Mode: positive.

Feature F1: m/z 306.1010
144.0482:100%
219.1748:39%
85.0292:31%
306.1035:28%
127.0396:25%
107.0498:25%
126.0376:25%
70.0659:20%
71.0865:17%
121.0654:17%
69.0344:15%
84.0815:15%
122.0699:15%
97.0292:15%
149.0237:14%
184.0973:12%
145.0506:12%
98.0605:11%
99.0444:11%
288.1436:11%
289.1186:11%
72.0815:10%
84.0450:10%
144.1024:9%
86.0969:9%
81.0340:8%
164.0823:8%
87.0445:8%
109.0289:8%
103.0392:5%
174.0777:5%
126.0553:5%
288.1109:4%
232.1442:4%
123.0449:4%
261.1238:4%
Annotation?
Ion C12H20NO6S+, likely [M+H]+ of C12H19NO6S; structure open. Retention time: 1.5 min.
Assigned peaks: 69.0344: C4H5O+; 70.0659: C4H8N+; 71.0865: C5H11+; 72.0815: C4H10N+; 81.0340: C5H5O+; 84.0450: C4H6NO+; 84.0815: C5H10N+; 85.0292: C4H5O2+; 86.0969: C5H12N+; 87.0445: C4H7O2+; 97.0292: C5H5O2+; 98.0605: C5H8NO+; 99.0444: C5H7O2+; 103.0392: C4H7O3+; 107.0498: C7H7O+; 109.0289: C6H5O2+; 121.0654: C8H9O+; 123.0449: C7H7O2+; 126.0376: C6H8NS+; 126.0553: C6H8NO2+; 127.0396: C6H7O3+; 144.0482: C6H10NOS+; 144.1024: C7H14NO2+; 149.0237: C8H5O3+; 174.0777: C7H12NO4+; 184.0973: C9H14NO3+; 306.1035: C12H20NO6S+ precursor
Possible structures for C12H19NO6S [M+H]+ (probability): Cc1ncsc1CCOC1OC(CO)C(O)C(O)C1O (in silico), p=0.19; none of these, p=0.81

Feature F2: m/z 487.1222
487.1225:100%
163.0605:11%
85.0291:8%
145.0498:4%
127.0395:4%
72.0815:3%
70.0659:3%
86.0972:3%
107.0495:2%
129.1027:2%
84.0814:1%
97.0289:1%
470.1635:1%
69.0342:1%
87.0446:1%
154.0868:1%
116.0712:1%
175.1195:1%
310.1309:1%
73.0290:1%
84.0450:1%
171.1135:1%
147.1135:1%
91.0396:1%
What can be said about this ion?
Fragments with one fitting formula: 171.1135 C8H15N2O2+, 154.0868 C8H12NO2+, 147.1135 C6H15N2O2+, 129.1027 C6H13N2O+, 127.0395 C6H7O3+, 116.0712 C5H10NO2+, 107.0495 C7H7O+, 97.0289 C5H5O2+, 87.0446 C4H7O2+, 86.0972 C5H12N+, 85.0291 C4H5O2+, 84.0814 C5H10N+, 84.0450 C4H6NO+, 73.0290 C3H5O2+, 72.0815 C4H10N+, 70.0659 C4H8N+, 69.0342 C4H5O+. Commonly read as 86.0972 (leucine or isoleucine immonium), 70.0659 (proline immonium), though other structures fit. Retention time: 1.4 min.

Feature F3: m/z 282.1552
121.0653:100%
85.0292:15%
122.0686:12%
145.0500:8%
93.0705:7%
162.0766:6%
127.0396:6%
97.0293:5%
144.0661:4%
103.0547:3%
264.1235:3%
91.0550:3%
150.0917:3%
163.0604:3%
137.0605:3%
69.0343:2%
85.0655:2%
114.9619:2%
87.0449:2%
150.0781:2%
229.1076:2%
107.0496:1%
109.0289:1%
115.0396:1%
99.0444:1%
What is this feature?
Ion C11H24NO7+, likely [M+NH4]+ of C11H20O7; structure open. Retention time: 1.5 min.
Assigned peaks: 85.0292: C4H5O2+; 93.0705: C7H9+; 97.0293: C5H5O2+; 121.0653: C8H9O+; 127.0396: C6H7O3+; 145.0500: C6H9O4+; 162.0766: C6H12NO4+
Possible structures for C11H20O7 [M+NH4]+ (probability): CC(C)CC(=O)OC1OC(CO)C(O)C(O)C1O, p=0.06; CC(=CCOC1OC(CO)C(O)C(O)C1O)CO, p=0.06; none of these, p=0.88

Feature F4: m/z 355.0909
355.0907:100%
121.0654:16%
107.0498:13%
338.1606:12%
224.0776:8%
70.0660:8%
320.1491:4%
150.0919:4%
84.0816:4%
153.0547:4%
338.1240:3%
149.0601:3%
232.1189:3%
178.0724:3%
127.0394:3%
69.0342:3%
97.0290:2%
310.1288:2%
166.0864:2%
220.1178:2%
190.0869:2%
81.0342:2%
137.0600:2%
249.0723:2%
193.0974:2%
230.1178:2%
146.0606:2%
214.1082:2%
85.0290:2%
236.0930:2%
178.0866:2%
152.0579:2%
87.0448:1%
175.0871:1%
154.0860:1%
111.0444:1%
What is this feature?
Fragments with one fitting formula: 150.0919 C9H12NO+, 127.0394 C6H7O3+, 121.0654 C8H9O+, 111.0444 C6H7O2+, 107.0498 C7H7O+, 97.0290 C5H5O2+, 87.0448 C4H7O2+, 85.0290 C4H5O2+, 84.0816 C5H10N+, 81.0342 C5H5O+, 69.0342 C4H5O+. Commonly read as 84.0816 (lysine or pipecolate immonium), though other structures fit. Retention time: 1.5 min.

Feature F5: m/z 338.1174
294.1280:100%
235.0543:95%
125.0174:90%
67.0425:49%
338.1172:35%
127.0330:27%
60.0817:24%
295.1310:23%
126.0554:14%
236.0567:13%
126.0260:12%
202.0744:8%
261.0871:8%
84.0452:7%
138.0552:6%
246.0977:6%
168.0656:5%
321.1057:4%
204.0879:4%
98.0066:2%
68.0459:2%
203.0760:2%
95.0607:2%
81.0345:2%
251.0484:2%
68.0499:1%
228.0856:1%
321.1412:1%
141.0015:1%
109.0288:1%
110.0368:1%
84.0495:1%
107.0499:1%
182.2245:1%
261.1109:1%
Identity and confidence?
Mass differences fit CO2 to 294.1280. Formula candidates: C15H20N3O4S+ (57% of fragment height). The first would be C15H19N3O4S as [M+H]+. Under C15H20N3O4S+: peaks explained: 294.1280 C14H20N3O2S+, 235.0543 C11H11N2O2S+, 168.0656 C8H10NO3+, 138.0552 C7H8NO2+, 127.0330 C5H7N2S+, 126.0554 C6H8NO2+, 125.0174 C5H5N2S+, 84.0452 C4H6NO+, 60.0817 C3H10N+. Retention time: 1.5 min.

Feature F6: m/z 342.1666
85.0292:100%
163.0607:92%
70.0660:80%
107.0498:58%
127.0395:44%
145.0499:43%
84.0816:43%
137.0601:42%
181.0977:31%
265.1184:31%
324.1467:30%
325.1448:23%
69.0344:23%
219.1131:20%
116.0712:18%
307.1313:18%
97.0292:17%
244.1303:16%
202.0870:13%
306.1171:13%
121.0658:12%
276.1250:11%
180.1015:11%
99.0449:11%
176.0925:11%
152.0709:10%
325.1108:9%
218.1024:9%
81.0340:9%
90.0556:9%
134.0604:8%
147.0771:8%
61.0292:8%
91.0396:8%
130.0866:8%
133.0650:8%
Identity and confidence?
Mass differences fit H2O + NH3 to 307.1313. Formula candidates: C15H24N3O6+ (75% of fragment height). The first would be C15H23N3O6 as [M+H]+. Under C15H24N3O6+: assigned ions: 307.1313 C15H19N2O5+, 244.1303 C10H18N3O4+, 219.1131 C12H15N2O2+, 202.0870 C12H12NO2+, 181.0977 C9H13N2O2+, 176.0925 C7H14NO4+, 163.0607 C6H11O5+, 152.0709 C8H10NO2+, 147.0771 C5H11N2O3+, 145.0499 C6H9O4+, 137.0601 C8H9O2+, 134.0604 C8H8NO+, 133.0650 C9H9O+, 130.0866 C6H12NO2+, 127.0395 C6H7O3+, 121.0658 C8H9O+, 116.0712 C5H10NO2+, 107.0498 C7H7O+, 99.0449 C5H7O2+, 97.0292 C5H5O2+, 91.0396 C3H7O3+, 90.0556 C3H8NO2+, 85.0292 C4H5O2+, 84.0816 C5H10N+, 81.0340 C5H5O+, 70.0660 C4H8N+, 69.0344 C4H5O+, 61.0292 C2H5O2+. Retention time: 1.5 min.

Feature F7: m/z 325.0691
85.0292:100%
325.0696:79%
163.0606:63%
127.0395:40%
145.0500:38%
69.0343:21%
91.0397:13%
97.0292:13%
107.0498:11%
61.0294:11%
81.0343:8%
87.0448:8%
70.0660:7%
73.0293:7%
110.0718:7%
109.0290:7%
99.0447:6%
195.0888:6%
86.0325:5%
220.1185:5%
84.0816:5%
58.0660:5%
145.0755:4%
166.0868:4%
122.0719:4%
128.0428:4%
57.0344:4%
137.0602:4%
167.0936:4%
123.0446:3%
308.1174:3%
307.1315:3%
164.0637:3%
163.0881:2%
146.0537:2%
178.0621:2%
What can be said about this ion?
Formula candidates: C11H18O9P+ (77% of fragment height); C16H14NaO6+ (77% of fragment height). The first would be C11H17O9P as [M+H]+. Under C11H18O9P+: main product ions: 163.0606 C6H11O5+, 145.0500 C6H9O4+, 127.0395 C6H7O3+, 109.0290 C6H5O2+, 107.0498 C7H7O+, 99.0447 C5H7O2+, 97.0292 C5H5O2+, 91.0397 C3H7O3+, 87.0448 C4H7O2+, 85.0292 C4H5O2+, 81.0343 C5H5O+, 73.0293 C3H5O2+, 69.0343 C4H5O+, 61.0294 C2H5O2+. Retention time: 1.5 min.

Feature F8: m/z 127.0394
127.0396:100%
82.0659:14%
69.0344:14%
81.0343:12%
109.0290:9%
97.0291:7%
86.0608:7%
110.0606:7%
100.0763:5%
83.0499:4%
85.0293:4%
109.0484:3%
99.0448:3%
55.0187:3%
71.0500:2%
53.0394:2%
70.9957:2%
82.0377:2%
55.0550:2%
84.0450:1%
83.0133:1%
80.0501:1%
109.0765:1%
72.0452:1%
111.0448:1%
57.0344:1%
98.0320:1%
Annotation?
The ion is C6H7O3+. Retention time: 1.5 min.
Assigned peaks: 53.0394: C4H5+ (loss of C2H2O3); 55.0187: C3H3O+ (loss of C3H4O2); 55.0550: C4H7+ (loss of C2O3); 57.0344: C3H5O+ (loss of C3H2O2); 69.0344: C4H5O+ (loss of C2H2O2); 71.0500: C4H7O+ (loss of C2O2); 81.0343: C5H5O+ (loss of CH2O2); 83.0133: C4H3O2+ (loss of C2H4O); 83.0499: C5H7O+ (loss of CO2); 85.0293: C4H5O2+ (loss of C2H2O); 97.0291: C5H5O2+ (loss of CH2O); 99.0448: C5H7O2+ (loss of CO); 109.0290: C6H5O2+ (loss of H2O); 127.0396: C6H7O3+ precursor

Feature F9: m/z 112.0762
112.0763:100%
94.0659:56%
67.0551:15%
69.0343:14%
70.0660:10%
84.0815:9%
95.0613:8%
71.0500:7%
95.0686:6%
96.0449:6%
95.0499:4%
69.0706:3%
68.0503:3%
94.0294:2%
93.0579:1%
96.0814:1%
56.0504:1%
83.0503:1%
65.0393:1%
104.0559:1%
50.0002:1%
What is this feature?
Ion C6H10NO+, likely [M+H]+ of C6H9NO; structure open. Retention time: 1.5 min.
Assigned peaks: 67.0551: C5H7+ (loss of CH3NO); 68.0503: C4H6N+ (loss of C2H4O); 69.0343: C4H5O+ (loss of C2H5N); 69.0706: C5H9+ (loss of HNCO); 70.0660: C4H8N+ (loss of C2H2O); 71.0500: C4H7O+ (loss of C2H3N); 84.0815: C5H10N+ (loss of CO); 94.0659: C6H8N+ (loss of H2O); 95.0499: C6H7O+ (loss of NH3); 96.0449: C5H6NO+ (loss of CH4); 112.0763: C6H10NO+ precursor
Possible structures for C6H9NO [M+H]+ (probability): 5-imino-4-methylpent-3-en-2-one, CC(=O)C=C(C)C=N, p=0.08; 5-iminohex-3-en-2-one, CC(=N)C=CC(C)=O, p=0.08; none of these, p=0.84

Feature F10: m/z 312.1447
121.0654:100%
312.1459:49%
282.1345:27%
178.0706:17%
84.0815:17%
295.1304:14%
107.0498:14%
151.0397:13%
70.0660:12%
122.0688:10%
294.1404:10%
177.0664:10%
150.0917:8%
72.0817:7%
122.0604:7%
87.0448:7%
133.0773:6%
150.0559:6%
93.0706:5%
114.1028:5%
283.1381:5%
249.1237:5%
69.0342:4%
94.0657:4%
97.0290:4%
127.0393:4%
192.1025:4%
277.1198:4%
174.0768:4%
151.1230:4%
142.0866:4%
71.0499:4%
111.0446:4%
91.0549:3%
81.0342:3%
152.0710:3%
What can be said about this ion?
Ion formula probably C15H22NO6+. Retention time: 1.5 min.
Assigned peaks: 69.0342: C4H5O+; 70.0660: C4H8N+; 72.0817: C4H10N+; 84.0815: C5H10N+; 87.0448: C4H7O2+; 93.0706: C7H9+; 94.0657: C6H8N+; 97.0290: C5H5O2+; 107.0498: C7H7O+; 121.0654: C8H9O+; 122.0604: C7H8NO+; 127.0393: C6H7O3+; 150.0559: C8H8NO2+; 150.0917: C9H12NO+; 151.0397: C8H7O3+; 192.1025: C11H14NO2+; 282.1345: C14H20NO5+ (loss of CH2O); 312.1459: C15H22NO6+ precursor

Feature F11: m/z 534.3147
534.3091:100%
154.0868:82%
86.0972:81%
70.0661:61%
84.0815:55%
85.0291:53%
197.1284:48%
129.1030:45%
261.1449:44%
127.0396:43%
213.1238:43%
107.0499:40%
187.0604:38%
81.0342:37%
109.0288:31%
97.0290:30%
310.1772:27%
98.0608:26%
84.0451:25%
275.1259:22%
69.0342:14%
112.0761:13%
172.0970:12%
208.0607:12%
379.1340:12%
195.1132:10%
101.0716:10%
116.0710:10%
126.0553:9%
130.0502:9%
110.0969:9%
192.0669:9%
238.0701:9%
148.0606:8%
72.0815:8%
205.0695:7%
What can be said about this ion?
Fragments with one fitting formula: 154.0868 C8H12NO2+, 130.0502 C5H8NO3+, 129.1030 C6H13N2O+, 127.0396 C6H7O3+, 126.0553 C6H8NO2+, 116.0710 C5H10NO2+, 112.0761 C6H10NO+, 110.0969 C7H12N+, 109.0288 C6H5O2+, 107.0499 C7H7O+, 101.0716 C4H9N2O+, 98.0608 C5H8NO+, 97.0290 C5H5O2+, 86.0972 C5H12N+, 85.0291 C4H5O2+, 84.0815 C5H10N+, 84.0451 C4H6NO+, 81.0342 C5H5O+, 72.0815 C4H10N+, 69.0342 C4H5O+. Commonly read as 86.0972 (leucine or isoleucine immonium), 84.0815 (lysine or pipecolate immonium), 84.0451 (glutamate or glutamine fragment), though other structures fit. Retention time: 1.5 min.

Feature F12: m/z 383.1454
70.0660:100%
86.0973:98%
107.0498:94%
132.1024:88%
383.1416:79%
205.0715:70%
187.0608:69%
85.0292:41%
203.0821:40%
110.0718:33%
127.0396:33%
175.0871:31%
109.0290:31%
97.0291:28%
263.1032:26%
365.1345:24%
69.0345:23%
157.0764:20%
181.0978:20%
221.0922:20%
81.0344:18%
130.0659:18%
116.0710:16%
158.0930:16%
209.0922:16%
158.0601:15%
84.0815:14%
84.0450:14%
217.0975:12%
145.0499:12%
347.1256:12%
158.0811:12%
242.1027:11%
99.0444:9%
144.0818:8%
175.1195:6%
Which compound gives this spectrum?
Mass differences fit 2 H2O to 347.1256, C6H10O5 to 221.0922, C6H12O6 to 203.0821. Fragments with one fitting formula: 158.0930 C6H12N3O2+, 157.0764 C10H9N2+, 144.0818 C10H10N+, 132.1024 C6H14NO2+, 130.0659 C9H8N+, 127.0396 C6H7O3+, 116.0710 C5H10NO2+, 110.0718 C5H8N3+, 109.0290 C6H5O2+, 107.0498 C7H7O+, 99.0444 C5H7O2+, 97.0291 C5H5O2+, 86.0973 C5H12N+, 85.0292 C4H5O2+, 84.0815 C5H10N+, 84.0450 C4H6NO+. Commonly read as 130.0659 (indole methylene), 110.0718 (histidine immonium), 86.0973 (leucine or isoleucine immonium), though other structures fit. Retention time: 1.5 min.

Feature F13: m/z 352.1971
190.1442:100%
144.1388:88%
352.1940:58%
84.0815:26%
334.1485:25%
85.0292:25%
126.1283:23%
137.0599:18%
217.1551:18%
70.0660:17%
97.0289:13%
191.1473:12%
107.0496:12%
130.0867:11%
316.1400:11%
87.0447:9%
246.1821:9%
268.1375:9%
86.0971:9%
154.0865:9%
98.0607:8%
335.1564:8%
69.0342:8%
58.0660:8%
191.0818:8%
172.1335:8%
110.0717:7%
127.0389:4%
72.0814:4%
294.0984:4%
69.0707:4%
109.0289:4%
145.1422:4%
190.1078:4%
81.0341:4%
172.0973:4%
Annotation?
Mass differences fit C6H10O5 to 190.1442. Formula candidates: C15H30NO8+ (66% of fragment height). Under C15H30NO8+: peaks explained: 190.1442 C9H20NO3+, 190.1078 C8H16NO4+, 172.1335 C9H18NO2+, 154.0865 C8H12NO2+, 137.0599 C8H9O2+, 127.0389 C6H7O3+, 109.0289 C6H5O2+, 107.0496 C7H7O+, 97.0289 C5H5O2+, 87.0447 C4H7O2+, 85.0292 C4H5O2+, 69.0707 C5H9+, 69.0342 C4H5O+. Retention time: 1.4 min.

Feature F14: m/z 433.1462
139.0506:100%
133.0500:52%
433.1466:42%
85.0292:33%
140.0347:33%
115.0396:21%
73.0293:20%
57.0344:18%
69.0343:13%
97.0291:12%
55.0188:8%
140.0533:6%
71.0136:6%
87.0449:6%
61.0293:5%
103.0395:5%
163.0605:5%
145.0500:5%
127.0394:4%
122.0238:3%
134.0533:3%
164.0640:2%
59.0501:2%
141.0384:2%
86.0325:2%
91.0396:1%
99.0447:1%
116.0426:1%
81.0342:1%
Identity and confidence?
Ion formula probably C17H25N2O11+. Retention time: 1.5 min.
Assigned peaks: 55.0188: C3H3O+; 57.0344: C3H5O+; 61.0293: C2H5O2+; 69.0343: C4H5O+; 71.0136: C3H3O2+; 73.0293: C3H5O2+; 85.0292: C4H5O2+; 87.0449: C4H7O2+; 97.0291: C5H5O2+; 103.0395: C4H7O3+; 115.0396: C5H7O3+; 133.0500: C5H9O4+; 139.0506: C6H7N2O2+; 140.0347: C6H6NO3+; 145.0500: C6H9O4+; 163.0605: C6H11O5+; 433.1466: C17H25N2O11+ precursor

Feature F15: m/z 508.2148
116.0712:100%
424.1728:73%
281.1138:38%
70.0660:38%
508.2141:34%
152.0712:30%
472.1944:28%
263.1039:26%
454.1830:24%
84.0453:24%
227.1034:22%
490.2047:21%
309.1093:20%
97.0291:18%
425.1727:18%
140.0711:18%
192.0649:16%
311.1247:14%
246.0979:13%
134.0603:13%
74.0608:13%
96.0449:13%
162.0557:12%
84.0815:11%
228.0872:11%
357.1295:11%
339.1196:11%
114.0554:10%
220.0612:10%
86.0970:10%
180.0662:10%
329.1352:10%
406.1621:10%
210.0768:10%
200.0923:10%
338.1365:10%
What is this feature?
Ion C20H34N3O12+, likely [M+H]+ of C20H33N3O12; structure open. Retention time: 1.5 min.
Assigned peaks: 70.0660: C4H8N+; 74.0608: C3H8NO+; 84.0453: C4H6NO+; 84.0815: C5H10N+; 86.0970: C5H12N+; 96.0449: C5H6NO+; 97.0291: C5H5O2+; 114.0554: C5H8NO2+; 116.0712: C5H10NO2+; 134.0603: C8H8NO+; 140.0711: C7H10NO2+; 152.0712: C8H10NO2+; 162.0557: C9H8NO2+; 180.0662: C9H10NO3+; 200.0923: C9H14NO4+; 210.0768: C10H12NO4+; 220.0612: C11H10NO4+; 227.1034: C10H15N2O4+; 228.0872: C10H14NO5+; 246.0979: C10H16NO6+; 263.1039: C13H15N2O4+; 281.1138: C13H17N2O5+; 311.1247: C14H19N2O6+; 329.1352: C14H21N2O7+; 406.1621: C19H24N3O7+; 424.1728: C19H26N3O8+ (loss of CH8O4); 454.1830: C17H30N2O12+•; 472.1944: C20H30N3O10+ (loss of 2 H2O); 490.2047: C20H32N3O11+ (loss of H2O); 508.2141: C20H34N3O12+ precursor
Possible structures for C20H33N3O12 [M+H]+ (probability): CC(O)C(NCC(=O)C(O)C(O)C(O)CO)C(=O)NC(CCC(=O)O)C(=O)N1CCCC1C(=O)O (in silico), p=0.05; CC(O)C(NC(=O)C(CCC(=O)O)NCC(=O)C(O)C(O)C(O)CO)C(=O)N1CCCC1C(=O)O (in silico), p=0.05; none of these, p=0.90

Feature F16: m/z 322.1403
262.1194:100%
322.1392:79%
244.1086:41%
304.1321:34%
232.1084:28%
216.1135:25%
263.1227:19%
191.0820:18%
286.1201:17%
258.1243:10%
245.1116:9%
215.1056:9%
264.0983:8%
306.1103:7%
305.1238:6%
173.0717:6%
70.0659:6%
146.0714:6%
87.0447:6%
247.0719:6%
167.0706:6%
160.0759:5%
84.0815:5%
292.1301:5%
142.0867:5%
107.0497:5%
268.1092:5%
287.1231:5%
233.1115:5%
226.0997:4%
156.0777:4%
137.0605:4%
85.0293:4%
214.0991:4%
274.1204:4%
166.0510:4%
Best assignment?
Mass differences fit 2 H2O to 286.1201, C2H4O2 to 262.1194, CH2O2 + H2O to 258.1243. Fragments with one fitting formula: 142.0867 C7H12NO2+, 107.0497 C7H7O+, 87.0447 C4H7O2+, 84.0815 C5H10N+, 70.0659 C4H8N+. Retention time: 1.5 min.

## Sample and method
Organism or sample type: Cyrtopodium glutiniferum
Acquired on: Q Exactive Plus
Study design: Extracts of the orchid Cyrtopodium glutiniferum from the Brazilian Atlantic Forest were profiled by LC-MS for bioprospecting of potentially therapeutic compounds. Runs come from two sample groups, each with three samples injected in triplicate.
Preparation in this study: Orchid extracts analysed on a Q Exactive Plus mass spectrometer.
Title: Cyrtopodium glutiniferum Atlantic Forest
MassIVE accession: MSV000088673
